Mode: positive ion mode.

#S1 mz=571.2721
55.0544 (38), 70.0651 (724, C4H8N+), 72.0808 (443, C4H10N+), 74.0600 (119, C3H8NO+), 84.0807 (14), 86.0965 (19), 110.0712 (14), 115.0502 (22), 126.0553 (17), 129.1023 (14), 143.0451 (44, C5H7N2O3+), 185.0557 (147, C7H9N2O4+), 187.1077 (999, C8H15N2O3+), 240.0982 (43, C10H14N3O4+), 258.1079 (25), 268.0657 (13), 268.0927 (152, C11H14N3O5+), 286.1007 (36), 286.1756 (15), 367.1613 (44, C16H23N4O6+), 385.1712 (207, C16H25N4O7+), 571.2672 (187, C24H39N6O10+ (precursor))
Ion formula probably C24H39N6O10+. Confidence 0.64. It comes off at 192 s.

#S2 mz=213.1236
70.0652 (999, C4H8N+), 116.0706 (198, C5H10NO2+), 213.1232 (339, C10H17N2O3+ (precursor))
[M+H]+ of C10H16N2O3; probably Pro-Pro, O=C(O)C1CCCN1C(=O)C1CCCN1 or a near isomer. Likely class: Carboxylic acids and derivatives. Confidence 0.75. It comes off at 193 s.
Candidates for C10H16N2O3 [M+H]+, with the chance of each: Pro-Pro, O=C(O)C1CCCN1C(=O)C1CCCN1 (0.75) | other (0.25)

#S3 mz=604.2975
55.0544 (20), 70.0652 (961, C4H8N+), 72.0808 (218, C4H10N+), 84.0444 (51, C4H6NO+), 86.0964 (20), 91.0540 (23), 98.0598 (22), 110.0714 (21), 116.0706 (138, C5H10NO2+), 119.0494 (21), 136.0757 (339, C8H10NO+), 169.1334 (226, C9H17N2O+), 197.1285 (124, C10H17N2O2+), 227.1023 (107, C10H15N2O4+), 229.1189 (17), 233.1281 (118, C13H17N2O2+), 261.1230 (102, C14H17N2O3+), 326.1716 (55, C15H24N3O5+), 342.1806 (31), 360.1910 (15), 489.2343 (29), 604.2972 (999, C29H42N5O9+ (precursor))
[M+H]+ of C29H41N5O9; probably beta-casochemotide-1, CC(C)C(NC(=O)C1CCCN1C(=O)C(N)Cc1ccc(O)cc1)C(=O)NC(CCC(=O)O)C(=O)N1CCCC1C(=O)O or a near isomer. Likely class: Polypeptides. Confidence 0.77. It comes off at 196 s.
Candidates for C29H41N5O9 [M+H]+, with the chance of each: beta-casochemotide-1, CC(C)C(NC(=O)C1CCCN1C(=O)C(N)Cc1ccc(O)cc1)C(=O)NC(CCC(=O)O)C(=O)N1CCCC1C(=O)O (0.77) | other (0.23)

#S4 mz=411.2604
70.0651 (710, C4H8N+), 72.0808 (210, C4H10N+), 116.0706 (167, C5H10NO2+), 171.1491 (45, C9H19N2O+), 199.1442 (11), 213.1232 (999, C10H17N2O3+), 411.2592 (78, C20H35N4O5+ (precursor))
[M+H]+ of C20H34N4O5; probably CC(C)C(N)C(=O)NC(C(=O)N1CCCC1C(=O)N1CCCC1C(=O)O)C(C)C or a near isomer. Likely class: Polypeptides. Confidence 0.75. It comes off at 197 s.
Candidates for C20H34N4O5 [M+H]+, with the chance of each: CC(C)C(N)C(=O)NC(C(=O)N1CCCC1C(=O)N1CCCC1C(=O)O)C(C)C (0.75) | other (0.25)

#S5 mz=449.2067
56.0497 (199, C3H6N+), 61.0108 (81, C2H5S+), 70.0651 (999, C4H8N+), 72.0808 (109, C4H10N+), 74.0601 (147, C3H8NO+), 84.0445 (60, C4H6NO+), 84.0807 (63, C5H10N+), 86.0964 (78, C5H12N+), 104.0528 (452, C4H10NS+), 110.0713 (60, C5H8N3+), 116.0706 (321, C5H10NO2+), 130.0862 (171, C6H12NO2+), 136.0759 (60, C8H10NO+), 141.0655 (66, C6H9N2O2+), 175.1077 (60, C7H15N2O3+), 185.0920 (190, C8H13N2O3+), 203.1023 (107, C8H15N2O4+), 247.1108 (187, C10H19N2O3S+), 279.1338 (428, C14H19N2O4+), 316.1325 (120, C13H22N3O4S+), 334.1430 (149, C13H24N3O5S+), 449.2010 (412, C18H33N4O7S+ (precursor))
[M+H]+ of C18H32N4O7S; a weak lead is CSCCC(NC(=O)C(NC(=O)C(N)C(C)O)C(C)O)C(=O)N1CCCC1C(=O)O or something close to it. Likely class: Carboxylic acids and derivatives. Confidence 0.52. It comes off at 198 s.
Candidates for C18H32N4O7S [M+H]+, with the chance of each: CSCCC(NC(=O)C(NC(=O)C(N)C(C)O)C(C)O)C(=O)N1CCCC1C(=O)O (0.34) | other (0.66)

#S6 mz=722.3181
56.0498 (51, C3H6N+), 70.0651 (796, C4H8N+), 84.0444 (76, C4H6NO+), 91.0542 (36, C7H7+), 98.0600 (67, C5H8NO+), 101.0711 (77, C4H9N2O+), 115.0866 (134, C5H11N2O+), 126.0548 (83, C6H8NO2+), 130.0647 (31), 158.0966 (53, C11H12N+), 186.0912 (30), 198.1235 (52, C9H16N3O2+), 203.1180 (94, C12H15N2O+), 216.0973 (97, C8H14N3O4+), 217.0816 (73, C8H13N2O5+), 226.1185 (169, C10H16N3O3+), 267.1157 (68, C13H19N2O2S+), 323.1716 (29), 328.1646 (75), 331.1610 (187, C13H23N4O6+), 428.2131 (239, C18H30N5O7+), 722.3149 (999, C32H48N7O10S+ (precursor))
Ion C32H48N7O10S+, likely [M+H]+ of C32H47N7O10S; structure open. Likely class: Polypeptides. Confidence 0.88. It comes off at 198 s.
Candidates for C32H47N7O10S [M+H]+, with the chance of each: CS(=O)CCC(N)C(=O)NC(Cc1ccccc1)C(=O)N1CCCC1C(=O)N1CCCC1C(=O)NC(CCC(N)=O)C(=O)NC(CO)C(=O)O (in silico) (0.19) | other (0.81)

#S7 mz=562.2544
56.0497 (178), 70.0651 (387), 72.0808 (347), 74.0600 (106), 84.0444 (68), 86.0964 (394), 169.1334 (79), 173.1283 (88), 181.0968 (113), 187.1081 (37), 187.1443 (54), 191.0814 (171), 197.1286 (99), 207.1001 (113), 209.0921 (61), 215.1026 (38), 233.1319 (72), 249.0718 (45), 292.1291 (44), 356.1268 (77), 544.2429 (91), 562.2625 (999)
Ranked ion formulas (unconfirmed): C31H36N3O7+, score 0.14. Neutral losses: H2O to 544.2429. By mass alone: 173.1283 C8H17N2O2+, 169.1334 C9H17N2O+, 86.0964 C5H12N+, 84.0444 C4H6NO+, 74.0600 C3H8NO+, 72.0808 C4H10N+, 70.0651 C4H8N+, 56.0497 C3H6N+. Often a marker: 86.0964 (leucine or isoleucine immonium), 84.0444 (glutamate or glutamine fragment), 70.0651 (proline immonium); isomers are possible. It comes off at 198 s.

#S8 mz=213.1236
70.0652 (999, C4H8N+), 116.0706 (179, C5H10NO2+), 213.1232 (295, C10H17N2O3+ (precursor))
[M+H]+ of C10H16N2O3; probably Pro-Pro, O=C(O)C1CCCN1C(=O)C1CCCN1 or a near isomer. Likely class: Carboxylic acids and derivatives. Confidence 0.75. It comes off at 199 s.
Candidates for C10H16N2O3 [M+H]+, with the chance of each: Pro-Pro, O=C(O)C1CCCN1C(=O)C1CCCN1 (0.75) | other (0.25)

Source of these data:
Sample origin: Pseudomonas aeruginosa
Mass spectrometer: Q Exactive
Health: cystic fibrosis clinical isolate
Material: culture
Extract: ethyl acetate then methanol
Strain: isolate VVP8
Medium: Lysogeny Broth (LB)
Project: P aeruginosa specialized metabolome
Keywords: cystic fibrosis, pseudomonas
